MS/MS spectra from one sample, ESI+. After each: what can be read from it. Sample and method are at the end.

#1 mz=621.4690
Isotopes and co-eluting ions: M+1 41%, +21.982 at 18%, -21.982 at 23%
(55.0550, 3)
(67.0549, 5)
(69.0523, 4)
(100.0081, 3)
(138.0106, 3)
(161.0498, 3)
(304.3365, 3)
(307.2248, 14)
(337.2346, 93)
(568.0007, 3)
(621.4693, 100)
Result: Best ion formula, uncertain: C35H66NaO7+. Eluted at 669 s. CE 60.

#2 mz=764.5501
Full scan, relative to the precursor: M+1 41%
(55.0552, 8) [C4H7+]
(57.0707, 76) [C4H9+]
(59.0501, 8) [C3H7O+]
(69.0707, 5) [C5H9+]
(71.0863, 29) [C5H11+]
(85.1018, 8) [C6H13+]
(87.0446, 21) [C4H7O2+]
(89.0602, 100) [C4H9O2+]
(91.0547, 44) [C7H7+]
(93.0707, 11) [C7H9+]
(105.0702, 11) [C8H9+]
(107.0492, 5) [C7H7O+]
(107.0707, 5) [C4H11O3+]
(117.0699, 10) [C9H9+]
(121.0650, 26) [C8H9O+]
(133.0858, 44) [C6H13O3+]
(135.0802, 6) [C9H11O+]
(289.2525, 21)
(327.8947, 5)
(333.2781, 10)
(367.6913, 5)
Result: Likely formula C40H74O12 ([M+NH4]+, ion C40H78NO12+). Estimated probability 0.89. Eluted at 669 s. CE 60.
Possible structures for C40H74O12 [M+NH4]+ (probability): 0.15 CCCCCCCCCCCCc1ccc(OCCOCCOCCOCCOCCOCCOCCOCCOCCOCCOCCO)cc1 (in silico) | 0.85 none of these

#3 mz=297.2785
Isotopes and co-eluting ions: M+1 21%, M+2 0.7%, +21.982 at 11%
(55.0551, 100) [C4H7+]
(57.0707, 43) [C4H9+]
(67.0550, 34) [C5H7+]
(69.0706, 83) [C5H9+]
(71.0862, 14) [C5H11+]
(79.0548, 28) [C6H7+]
(81.0705, 38) [C6H9+]
(83.0860, 31) [C6H11+]
(85.1016, 7) [C6H13+]
(91.0547, 10) [C7H7+]
(93.0704, 28) [C7H9+]
(95.0860, 28) [C7H11+]
(97.0653, 18) [C6H9O+]
(97.1015, 23) [C7H13+]
(107.0859, 18) [C8H11+]
(109.1016, 12) [C8H13+]
(111.1170, 8) [C8H15+]
(121.1012, 19) [C9H13+]
(135.1169, 15) [C10H15+]
(149.1326, 10) [C11H17+]
(163.1479, 9) [C12H19+]
(247.2411, 12)
Result: Tentatively the lipid FA 18:1 methyl ester (C19H36O2, [M+H]+). Estimated probability 0.64. Eluted at 671 s. CE 60.

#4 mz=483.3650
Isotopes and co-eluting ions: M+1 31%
(52.0299, 2)
(57.0707, 2) [C4H9+]
(73.0291, 2) [C3H5O2+]
(115.0368, 46) [C3H8NaO3+]
(260.2871, 2)
(287.1135, 2)
(391.3174, 3)
(410.2325, 2)
(483.3662, 100) [C26H52NaO6+ (precursor)]
Result: Best ion formula, uncertain: C26H52NaO6+. Estimated probability 0.60. Eluted at 671 s. CE 60.

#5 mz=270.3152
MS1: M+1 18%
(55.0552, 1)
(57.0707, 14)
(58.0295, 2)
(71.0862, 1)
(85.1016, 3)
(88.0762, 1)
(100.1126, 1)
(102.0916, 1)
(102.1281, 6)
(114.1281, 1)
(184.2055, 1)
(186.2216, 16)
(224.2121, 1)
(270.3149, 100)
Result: By mass alone: 102.1281 C6H16N+, 85.1016 C6H13+, 71.0862 C5H11+, 58.0295 C2H4NO+. No formula scored well. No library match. Eluted at 673 s. CE 60.

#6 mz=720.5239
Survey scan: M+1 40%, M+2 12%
(57.0708, 75) [C4H9+]
(69.0706, 5) [C5H9+]
(71.0861, 43) [C5H11+]
(79.0551, 8) [C6H7+]
(79.9389, 5)
(85.1017, 15) [C6H13+]
(87.0448, 14) [C4H7O2+]
(87.8798, 7)
(89.0601, 100)
(91.0547, 79) [C7H7+]
(93.0705, 9) [C7H9+]
(95.0495, 10) [C6H7O+]
(99.0931, 8)
(107.0492, 7) [C7H7O+]
(121.0648, 31) [C8H9O+]
(133.0856, 45)
(289.2521, 14)
(333.2777, 15)
(636.2094, 7)
Result: Likely formula C38H70O11 ([M+NH4]+, ion C38H74NO11+). Estimated probability 0.86. Eluted at 677 s. CE 60.
Possible structures for C38H70O11 [M+NH4]+ (probability): 0.17 CCCCCCCCCCCCc1ccc(OCCOCCOCCOCCOCCOCCOCCOCCOCCOCCO)cc1 (in silico) | 0.83 none of these

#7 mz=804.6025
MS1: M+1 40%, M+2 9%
(57.0707, 76) [C4H9+]
(59.0500, 5) [C3H7O+]
(67.0547, 3)
(69.0705, 5) [C5H9+]
(71.0862, 31) [C5H11+]
(73.0291, 4) [C3H5O2+]
(73.0655, 12) [C4H9O+]
(85.1017, 24) [C6H13+]
(87.0446, 17) [C4H7O2+]
(89.0602, 100) [C4H9O2+]
(117.0915, 6) [C6H13O2+]
(133.0858, 30) [C6H13O3+]
(177.1117, 7)
(280.8172, 4)
(640.9271, 4)
Result: [M+NH4]+ of C40H82O14; a weak lead is CCCCCCCCCCCCCCOCCOCCOCCOCCOCCOCCOCCOCCOCCOCCOCCOCCOCCO or something close to it. Likely class: Organooxygen compounds. Estimated probability 0.51. Eluted at 679 s. CE 60.
Possible structures for C40H82O14 [M+NH4]+ (probability): 0.51 CCCCCCCCCCCCCCOCCOCCOCCOCCOCCOCCOCCOCCOCCOCCOCCOCCOCCO | 0.49 none of these

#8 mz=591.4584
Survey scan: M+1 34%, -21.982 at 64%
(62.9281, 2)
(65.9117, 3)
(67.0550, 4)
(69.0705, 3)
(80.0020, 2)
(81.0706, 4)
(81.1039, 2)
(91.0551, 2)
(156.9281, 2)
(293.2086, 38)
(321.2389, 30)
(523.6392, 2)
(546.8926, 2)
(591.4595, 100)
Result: Best ion formula, uncertain: C34H64NaO6+. This ion alone may not settle the call. Eluted at 681 s. CE 60.

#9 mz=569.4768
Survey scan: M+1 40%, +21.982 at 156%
(55.0551, 100) [C4H7+]
(57.0708, 9) [C4H9+]
(67.0550, 72) [C5H7+]
(69.0706, 67) [C5H9+]
(79.0548, 37) [C6H7+]
(81.0705, 80) [C6H9+]
(83.0862, 40) [C6H11+]
(91.0548, 29) [C7H7+]
(93.0703, 29) [C7H9+]
(95.0860, 61) [C7H11+]
(97.1018, 32) [C7H13+]
(105.0705, 17) [C8H9+]
(107.0858, 18) [C8H11+]
(109.1016, 18) [C8H13+]
(111.1170, 12) [C8H15+]
(119.0861, 15) [C9H11+]
(121.1013, 17) [C9H13+]
(133.1013, 9) [C10H13+]
(135.1168, 15) [C10H15+]
(161.1323, 10) [C12H17+]
(217.1950, 14) [C16H25+]
(235.2054, 10)
Result: Best ion formula, uncertain: C34H65O6+. Estimated probability 0.85. Eluted at 682 s. CE 60.

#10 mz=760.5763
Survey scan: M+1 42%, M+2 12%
(55.0550, 11) [C4H7+]
(57.0707, 74) [C4H9+]
(59.0501, 3)
(69.0705, 4) [C5H9+]
(71.0863, 38) [C5H11+]
(73.0294, 3)
(73.0657, 14) [C4H9O+]
(83.0861, 3)
(85.1018, 21) [C6H13+]
(87.0446, 15) [C4H7O2+]
(89.0603, 100) [C4H9O2+]
(117.0915, 4) [C6H13O2+]
(133.0861, 36) [C6H13O3+]
(177.1120, 4) [C8H17O4+]
(447.3491, 2)
Result: [M+NH4]+ of C38H78O13; a weak lead is CCCCCCCCCCCCCCOCCOCCOCCOCCOCCOCCOCCOCCOCCOCCOCCOCCO or something close to it. Likely class: Organooxygen compounds. Estimated probability 0.52. Eluted at 684 s. CE 60.
Possible structures for C38H78O13 [M+NH4]+ (probability): 0.52 CCCCCCCCCCCCCCOCCOCCOCCOCCOCCOCCOCCOCCOCCOCCOCCOCCO | 0.48 none of these

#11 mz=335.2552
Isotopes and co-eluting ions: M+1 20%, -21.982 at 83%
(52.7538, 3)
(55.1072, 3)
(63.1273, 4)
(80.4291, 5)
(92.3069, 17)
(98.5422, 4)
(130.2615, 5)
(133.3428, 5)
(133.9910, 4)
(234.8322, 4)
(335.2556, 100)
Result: Composition C19H36NaO3+; not identified further. This ion alone may not settle the call. Eluted at 686 s. CE 60.

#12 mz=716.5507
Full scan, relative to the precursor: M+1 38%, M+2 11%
(55.0550, 9) [C4H7+]
(57.0707, 63) [C4H9+]
(59.0499, 13) [C3H7O+]
(69.0705, 4) [C5H9+]
(71.0863, 37) [C5H11+]
(73.0654, 10) [C4H9O+]
(83.0862, 3)
(85.1017, 18) [C6H13+]
(87.0444, 25) [C4H7O2+]
(89.0602, 100) [C4H9O2+]
(97.1017, 3)
(107.0710, 3)
(117.0912, 4)
(133.0858, 29) [C6H13O3+]
(177.1119, 9) [C8H17O4+]
(313.1291, 2)
(588.6567, 3)
(667.2278, 3)
Result: [M+NH4]+ of C36H74O12; a weak lead is CCCCCCCCCCCCCCOCCOCCOCCOCCOCCOCCOCCOCCOCCOCCOCCO or something close to it. Likely class: Organooxygen compounds. Estimated probability 0.56. Eluted at 686 s. CE 60.
Possible structures for C36H74O12 [M+NH4]+ (probability): 0.56 CCCCCCCCCCCCCCOCCOCCOCCOCCOCCOCCOCCOCCOCCOCCOCCO | 0.44 none of these

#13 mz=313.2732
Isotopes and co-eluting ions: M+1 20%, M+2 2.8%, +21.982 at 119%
(55.0551, 56) [C4H7+]
(57.0707, 100) [C4H9+]
(67.0550, 55) [C5H7+]
(69.0706, 31) [C5H9+]
(71.0863, 58) [C5H11+]
(79.0549, 26) [C6H7+]
(81.0705, 69) [C6H9+]
(83.0861, 17) [C6H11+]
(91.0547, 13) [C7H7+]
(93.0705, 7) [C7H9+]
(95.0861, 28) [C7H11+]
(97.1016, 19) [C7H13+]
(105.0702, 7) [C8H9+]
(107.0860, 9) [C8H11+]
(109.1015, 16) [C8H13+]
(119.0857, 6) [C9H11+]
(123.1169, 14) [C9H15+]
(133.1011, 8) [C10H13+]
(141.1273, 28) [C9H17O+]
(245.2255, 6)
(253.2520, 4)
(263.2348, 5)
Result: Likely formula C19H36O3 ([M+H]+, ion C19H37O3+). Estimated probability 0.84. Eluted at 688 s. CE 60.
Possible structures for C19H36O3 [M+H]+ (probability): 0.10 Methyl 10-oxooctadecanoate, CCCCCCCCC(=O)CCCCCCCCC(=O)OC | 0.90 none of these

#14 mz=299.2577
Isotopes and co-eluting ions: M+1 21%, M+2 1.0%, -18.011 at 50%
(55.0551, 55) [C4H7+]
(57.0707, 100) [C4H9+]
(58.0740, 3)
(67.0551, 48) [C5H7+]
(69.0706, 31) [C5H9+]
(71.0862, 62) [C5H11+]
(79.0549, 19) [C6H7+]
(81.0705, 56) [C6H9+]
(83.0862, 17) [C6H11+]
(89.1248, 3)
(91.0548, 8) [C7H7+]
(93.0704, 6) [C7H9+]
(95.0859, 31) [C7H11+]
(97.1015, 7) [C7H13+]
(107.0860, 13) [C8H11+]
(109.1015, 13) [C8H13+]
(123.1172, 14) [C9H15+]
(133.1009, 4)
(141.1273, 19) [C9H17O+]
(147.1163, 5)
Result: Likely formula C18H34O3 ([M+H]+, ion C18H35O3+). Likely class: Fatty Acyls. Estimated probability 0.79. Eluted at 688 s. CE 60.
Possible structures for C18H34O3 [M+H]+ (probability): 0.30 9-Oxooctadecanoic acid, CCCCCCCCCC(=O)CCCCCCCC(=O)O | 0.05 10-Oxooctadecanoic acid, CCCCCCCCC(=O)CCCCCCCCC(=O)O | 0.04 FA 18:1+1O, CCCCCCCCC1OC1CCCCCCCC(=O)O | 0.61 none of these

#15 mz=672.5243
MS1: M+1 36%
(55.0551, 9) [C4H7+]
(57.0707, 67) [C4H9+]
(59.0500, 2)
(69.0706, 3)
(71.0863, 37) [C5H11+]
(73.0655, 9) [C4H9O+]
(83.0863, 4) [C6H11+]
(85.1017, 18) [C6H13+]
(87.0446, 13) [C4H7O2+]
(89.0603, 100) [C4H9O2+]
(97.1016, 2)
(117.0916, 3)
(133.0858, 30) [C6H13O3+]
(177.1113, 5)
(323.0113, 2)
(386.8835, 2)
Result: [M+NH4]+ of C34H70O11; a weak lead is CCCCCCCCCCCCCCOCCOCCOCCOCCOCCOCCOCCOCCOCCOCCO or something close to it. Likely class: Organooxygen compounds. Estimated probability 0.60. Eluted at 688 s. CE 60.
Possible structures for C34H70O11 [M+NH4]+ (probability): 0.60 CCCCCCCCCCCCCCOCCOCCOCCOCCOCCOCCOCCOCCOCCOCCO | 0.40 none of these

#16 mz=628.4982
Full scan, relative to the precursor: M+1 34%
(55.0550, 7) [C4H7+]
(57.0707, 72) [C4H9+]
(59.0499, 2)
(69.0707, 4)
(71.0863, 36) [C5H11+]
(73.0654, 12) [C4H9O+]
(85.1016, 18) [C6H13+]
(87.0447, 10) [C4H7O2+]
(89.0603, 100) [C4H9O2+]
(97.1015, 2)
(117.0908, 3)
(133.0858, 35) [C6H13O3+]
(177.1118, 7)
(458.3220, 2)
(537.1881, 2)
Result: Likely formula C32H66O10 ([M+NH4]+, ion C32H70NO10+). Likely class: Organooxygen compounds. Estimated probability 0.96. Eluted at 690 s. CE 60.
Possible structures for C32H66O10 [M+NH4]+ (probability): 0.30 CCCCCCCCCCCCCCOCCOCCOCCOCCOCCOCCOCCOCCOCCO | 0.70 none of these

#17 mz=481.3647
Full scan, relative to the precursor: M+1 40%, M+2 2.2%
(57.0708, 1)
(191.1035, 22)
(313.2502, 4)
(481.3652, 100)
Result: Best ion formula, uncertain: C30H50NaO3+. A better scan would help confirm this. Eluted at 692 s. CE 60.

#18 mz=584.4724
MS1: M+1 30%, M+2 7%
(55.0551, 11) [C4H7+]
(57.0707, 68) [C4H9+]
(59.0500, 2)
(69.0706, 4) [C5H9+]
(71.0863, 41) [C5H11+]
(73.0655, 7) [C4H9O+]
(83.0863, 3)
(85.1018, 22) [C6H13+]
(87.0448, 8) [C4H7O2+]
(89.0603, 100) [C4H9O2+]
(97.1016, 3)
(107.0708, 3)
(117.0914, 3)
(133.0861, 33) [C6H13O3+]
(177.1116, 4)
Result: [M+NH4]+ of C30H62O9; a weak lead is CCCCCCCCCCCCCCOCCOCCOCCOCCOCCOCCOCCOCCO or something close to it. Likely class: Organooxygen compounds. Estimated probability 0.60. Eluted at 692 s. CE 60.
Possible structures for C30H62O9 [M+NH4]+ (probability): 0.60 CCCCCCCCCCCCCCOCCOCCOCCOCCOCCOCCOCCOCCO | 0.40 none of these

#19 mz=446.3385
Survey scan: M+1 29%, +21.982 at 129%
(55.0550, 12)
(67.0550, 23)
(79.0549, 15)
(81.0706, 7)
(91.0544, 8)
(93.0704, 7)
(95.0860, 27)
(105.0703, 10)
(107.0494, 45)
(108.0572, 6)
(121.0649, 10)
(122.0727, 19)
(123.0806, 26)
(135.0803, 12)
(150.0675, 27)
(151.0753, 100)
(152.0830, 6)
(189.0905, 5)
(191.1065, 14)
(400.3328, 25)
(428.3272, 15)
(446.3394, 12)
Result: By mass alone: 123.0806 C8H11O+, 121.0649 C8H9O+, 107.0494 C7H7O+, 105.0703 C8H9+, 95.0860 C7H11+, 93.0704 C7H9+, 91.0544 C7H7+, 81.0706 C6H9+, 79.0549 C6H7+, 67.0550 C5H7+. No formula scored well. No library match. Eluted at 698 s. CE 60.

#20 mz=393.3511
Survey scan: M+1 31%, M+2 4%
(55.0551, 46) [C4H7+]
(67.0550, 64) [C5H7+]
(69.0706, 38) [C5H9+]
(79.0548, 41) [C6H7+]
(81.0705, 86) [C6H9+]
(91.0546, 50) [C7H7+]
(93.0704, 50) [C7H9+]
(95.0860, 100) [C7H11+]
(105.0703, 52) [C8H9+]
(107.0859, 62) [C8H11+]
(109.1015, 48) [C8H13+]
(119.0857, 50) [C9H11+]
(121.1012, 43) [C9H13+]
(123.1168, 17) [C9H15+]
(131.0855, 17) [C10H11+]
(133.1012, 35) [C10H13+]
(135.1171, 21) [C10H15+]
(145.1013, 22) [C11H13+]
(163.1482, 20) [C12H19+]
(177.1638, 19) [C13H21+]
(203.1796, 16) [C15H23+]
(393.3517, 45) [C29H45+ (precursor)]
Result: Best ion formula, uncertain: C29H45+. Estimated probability 0.74. Eluted at 699 s. CE 60.

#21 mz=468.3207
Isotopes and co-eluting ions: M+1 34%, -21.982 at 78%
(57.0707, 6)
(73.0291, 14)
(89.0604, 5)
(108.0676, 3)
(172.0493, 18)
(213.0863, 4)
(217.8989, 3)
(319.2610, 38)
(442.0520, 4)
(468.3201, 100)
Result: By mass alone: 89.0604 C4H9O2+, 73.0291 C3H5O2+. No formula scored well. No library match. Eluted at 699 s. CE 60.

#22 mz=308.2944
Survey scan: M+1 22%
(55.0551, 19) [C4H7+]
(67.0550, 10) [C5H7+]
(69.0707, 11) [C5H9+]
(72.0451, 100) [C3H6NO+]
(79.0549, 4)
(81.0705, 7) [C6H9+]
(83.0861, 4)
(91.0547, 2)
(95.0859, 6) [C7H11+]
(100.0760, 6) [C5H10NO+]
(114.0914, 5) [C6H12NO+]
(128.1070, 4)
(142.1224, 4)
(308.2947, 8) [C20H38NO+ (precursor)]
Result: Tentatively the lipid FA 18:2 amide of dimethylamine (C20H37NO, [M+H]+). Estimated probability 0.65. Eluted at 701 s. CE 60.

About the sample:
Organism or sample type: Rattus norvegicus
Instrument: Thermo Q Exactive Orbitrap
Run details: material: feces; dose: 100 mg/kg body weight; health: CCl4-induced liver fibrosis; time: 2 weeks; chromatography: Reversed phase; ACQUITY UPLC HSS T3 (100 x 2.1mm, 1.8um)
Data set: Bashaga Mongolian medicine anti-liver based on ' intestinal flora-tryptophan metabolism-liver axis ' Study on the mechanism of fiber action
